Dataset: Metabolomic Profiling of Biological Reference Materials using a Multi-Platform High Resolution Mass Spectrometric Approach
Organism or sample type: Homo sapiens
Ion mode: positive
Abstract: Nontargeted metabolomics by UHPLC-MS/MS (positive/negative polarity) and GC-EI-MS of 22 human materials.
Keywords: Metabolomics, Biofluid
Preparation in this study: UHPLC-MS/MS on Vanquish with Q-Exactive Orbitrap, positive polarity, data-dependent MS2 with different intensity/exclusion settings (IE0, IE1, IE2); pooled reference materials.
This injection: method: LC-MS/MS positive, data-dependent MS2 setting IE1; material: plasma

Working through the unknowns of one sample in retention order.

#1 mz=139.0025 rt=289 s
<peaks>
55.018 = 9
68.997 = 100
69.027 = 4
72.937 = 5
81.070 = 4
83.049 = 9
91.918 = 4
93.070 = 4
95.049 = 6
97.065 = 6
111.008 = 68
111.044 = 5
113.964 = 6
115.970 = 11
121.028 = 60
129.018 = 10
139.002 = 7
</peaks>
Tentative composition C6H3O4+. This scan alone may not settle the call. Confidence 0.72.
Fragment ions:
  55.018 C3H3O+ loss of C3O3
  68.997 C3HO2+ loss of C3H2O2
  111.008 C5H3O3+ loss of CO
  139.002 C6H3O4+ (precursor)

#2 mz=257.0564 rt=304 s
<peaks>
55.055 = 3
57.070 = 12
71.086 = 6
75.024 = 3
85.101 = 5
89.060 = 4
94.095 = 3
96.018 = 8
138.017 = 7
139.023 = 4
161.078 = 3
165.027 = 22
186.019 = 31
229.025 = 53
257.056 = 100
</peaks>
Likely formula C8H14N2O4S ([M+Na]+, ion C8H14N2NaO4S+). Another ion of the same compound would help confirm this. Confidence 0.84.
Fragment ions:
  55.055 C4H7+
  57.070 C4H9+
  71.086 C5H11+
  85.101 C6H13+
  89.060 C4H9O2+
  138.017 C4H5NNaO3+
  165.027 C5H6N2NaO3+ loss of C3H8OS
  186.019 C5H9NNaO3S+ loss of C3H5NO
  229.025 C6H10N2NaO4S+ loss of C2H4
  257.056 C8H14N2NaO4S+ (precursor)

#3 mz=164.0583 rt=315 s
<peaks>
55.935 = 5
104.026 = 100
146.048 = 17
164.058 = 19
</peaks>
Ranked ion formulas (unconfirmed): C5H11ClN3O+ (60% of fragment height). Precursor loses H2O to 146.048.

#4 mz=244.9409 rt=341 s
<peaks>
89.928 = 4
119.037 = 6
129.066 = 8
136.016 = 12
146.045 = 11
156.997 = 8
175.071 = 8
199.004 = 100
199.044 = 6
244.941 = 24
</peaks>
No annotation.

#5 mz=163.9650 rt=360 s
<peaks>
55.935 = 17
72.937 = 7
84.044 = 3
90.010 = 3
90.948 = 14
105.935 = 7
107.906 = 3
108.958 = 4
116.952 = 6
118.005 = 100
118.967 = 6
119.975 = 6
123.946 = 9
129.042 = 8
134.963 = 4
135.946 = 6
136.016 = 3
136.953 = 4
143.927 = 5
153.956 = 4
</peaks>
Reads as inorganic or metal-containing ion. Confidence 0.80.

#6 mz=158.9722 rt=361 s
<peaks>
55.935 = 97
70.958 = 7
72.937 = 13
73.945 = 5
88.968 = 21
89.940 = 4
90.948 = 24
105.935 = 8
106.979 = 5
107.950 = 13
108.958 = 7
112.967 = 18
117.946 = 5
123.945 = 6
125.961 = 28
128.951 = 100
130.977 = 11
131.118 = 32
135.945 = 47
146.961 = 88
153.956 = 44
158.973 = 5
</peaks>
Precursor loses CO to 130.977, CH2O2 to 112.967.

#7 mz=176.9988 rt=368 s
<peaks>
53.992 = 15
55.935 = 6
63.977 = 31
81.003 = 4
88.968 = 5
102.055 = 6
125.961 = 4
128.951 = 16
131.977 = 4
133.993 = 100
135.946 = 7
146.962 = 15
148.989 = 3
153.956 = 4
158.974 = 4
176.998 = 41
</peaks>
Precursor loses HNCO to 133.993.

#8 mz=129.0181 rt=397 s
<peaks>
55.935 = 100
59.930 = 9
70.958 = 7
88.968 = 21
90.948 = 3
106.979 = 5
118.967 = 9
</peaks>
Reads as inorganic or metal-containing ion. Confidence 0.80.

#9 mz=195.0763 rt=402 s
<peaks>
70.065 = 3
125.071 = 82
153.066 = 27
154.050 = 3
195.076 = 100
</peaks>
Tentatively O=C(O)CC1NC(=O)C2CCCN2C1=O or a related isomer (C9H12N2O4, [M+H-H2O]+). Confidence 0.59.
Fragment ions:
  125.071 C6H9N2O+ loss of C3H2O2
  153.066 C7H9N2O2+ loss of C2H2O
  154.050 C7H8NO3+ loss of C2H3N
  195.076 C9H11N2O3+ (precursor)
Possible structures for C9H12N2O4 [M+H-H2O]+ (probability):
  O=C(O)CC1NC(=O)C2CCCN2C1=O, p=59%
  not listed, p=41%

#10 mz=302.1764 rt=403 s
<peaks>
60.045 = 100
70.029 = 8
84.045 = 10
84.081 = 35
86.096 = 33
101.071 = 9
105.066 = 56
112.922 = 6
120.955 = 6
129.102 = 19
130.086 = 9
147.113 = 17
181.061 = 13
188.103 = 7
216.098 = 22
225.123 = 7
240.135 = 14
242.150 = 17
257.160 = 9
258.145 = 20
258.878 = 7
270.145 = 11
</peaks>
Low-mass fragments fit 130.086 C6H12NO2+, 129.102 C6H13N2O+, 101.071 C4H9N2O+, 86.096 C5H12N+, 84.081 C5H10N+, 84.045 C4H6NO+, 70.029 C3H4NO+, 60.045 C2H6NO+.

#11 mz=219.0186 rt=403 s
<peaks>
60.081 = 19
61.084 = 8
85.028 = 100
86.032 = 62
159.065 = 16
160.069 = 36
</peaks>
Low-mass fragments fit 85.028 C4H5O2+.

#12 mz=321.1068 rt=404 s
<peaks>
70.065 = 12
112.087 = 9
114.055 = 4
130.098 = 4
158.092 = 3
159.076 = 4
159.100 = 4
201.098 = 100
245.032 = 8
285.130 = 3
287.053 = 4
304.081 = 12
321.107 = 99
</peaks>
Precursor loses NH3 to 304.081. Low-mass fragments fit 112.087 C5H10N3+, 70.065 C4H8N+.

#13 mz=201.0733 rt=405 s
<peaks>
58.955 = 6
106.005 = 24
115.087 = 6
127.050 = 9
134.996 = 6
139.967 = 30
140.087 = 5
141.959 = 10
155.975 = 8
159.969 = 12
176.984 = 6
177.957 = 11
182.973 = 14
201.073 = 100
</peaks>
Low-mass fragments fit 127.050 C5H7N2O2+.

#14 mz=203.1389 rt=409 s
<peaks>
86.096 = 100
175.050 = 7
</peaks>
Likely formula C9H18N2O3 ([M+H]+, ion C9H19N2O3+). Class: Carboxylic acids and derivatives. This scan alone may not settle the call. Confidence 0.92.
Fragment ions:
  86.096 C5H12N+
Possible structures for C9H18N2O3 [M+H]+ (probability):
  Leu-ala, CC(C)CC(N)C(=O)NC(C)C(=O)O, p=20%
  H-ile-ala-oh, CCC(C)C(N)C(=O)NC(C)C(=O)O, p=5%
  not listed, p=75%

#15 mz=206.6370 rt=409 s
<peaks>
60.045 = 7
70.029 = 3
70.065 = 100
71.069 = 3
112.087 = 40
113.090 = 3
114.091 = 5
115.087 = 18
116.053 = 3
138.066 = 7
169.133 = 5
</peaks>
No annotation.

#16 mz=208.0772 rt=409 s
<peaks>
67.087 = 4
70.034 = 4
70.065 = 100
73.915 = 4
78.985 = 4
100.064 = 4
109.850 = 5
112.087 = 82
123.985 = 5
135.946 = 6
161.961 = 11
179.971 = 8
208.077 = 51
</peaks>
Low-mass fragments fit 70.065 C4H8N+.

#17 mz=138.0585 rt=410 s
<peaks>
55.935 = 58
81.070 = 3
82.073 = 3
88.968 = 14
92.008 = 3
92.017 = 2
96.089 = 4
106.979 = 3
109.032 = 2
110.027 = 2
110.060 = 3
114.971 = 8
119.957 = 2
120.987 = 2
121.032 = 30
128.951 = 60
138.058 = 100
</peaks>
Precursor loses NH3 to 121.032.

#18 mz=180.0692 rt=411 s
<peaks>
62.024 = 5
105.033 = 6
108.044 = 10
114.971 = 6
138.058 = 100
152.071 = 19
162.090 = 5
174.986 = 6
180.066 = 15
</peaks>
Tentative composition C6H14NO3S+. Another ion of the same compound would help confirm this. Confidence 0.55.
Fragment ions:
  62.024 CH4NO2+
  108.044 C6H6NO+ loss of H8O2S
  138.058 C4H12NO2S+ loss of C2H2O

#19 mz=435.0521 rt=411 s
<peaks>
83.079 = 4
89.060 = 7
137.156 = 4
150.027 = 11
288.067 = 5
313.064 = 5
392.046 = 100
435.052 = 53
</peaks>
Ranked ion formulas (unconfirmed): C15H19N2O9S2+ (84% of fragment height); C11H17N4NaO11P+ (84% of fragment height). Precursor loses HNCO to 392.046. Low-mass fragments fit 89.060 C4H9O2+.

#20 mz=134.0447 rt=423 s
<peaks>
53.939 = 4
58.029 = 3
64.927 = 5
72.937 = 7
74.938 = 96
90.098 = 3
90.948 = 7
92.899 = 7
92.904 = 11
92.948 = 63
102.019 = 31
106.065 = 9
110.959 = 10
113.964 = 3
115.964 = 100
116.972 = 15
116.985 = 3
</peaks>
Likely formula C4H7NO4 ([M+H]+, ion C4H8NO4+). Some main peaks are unassigned, so the spectrum may be mixed.

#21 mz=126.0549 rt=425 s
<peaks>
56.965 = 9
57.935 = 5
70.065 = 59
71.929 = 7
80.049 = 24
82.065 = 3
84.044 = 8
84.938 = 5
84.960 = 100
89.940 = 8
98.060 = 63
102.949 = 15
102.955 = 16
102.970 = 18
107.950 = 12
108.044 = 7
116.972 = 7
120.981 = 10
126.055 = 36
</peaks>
Ion formula C6H8NO2+; adduct and structure open.

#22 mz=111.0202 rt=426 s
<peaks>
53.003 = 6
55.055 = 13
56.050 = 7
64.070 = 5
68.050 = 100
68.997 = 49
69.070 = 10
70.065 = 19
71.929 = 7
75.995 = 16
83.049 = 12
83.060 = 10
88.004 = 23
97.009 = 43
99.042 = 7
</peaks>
Unknown.
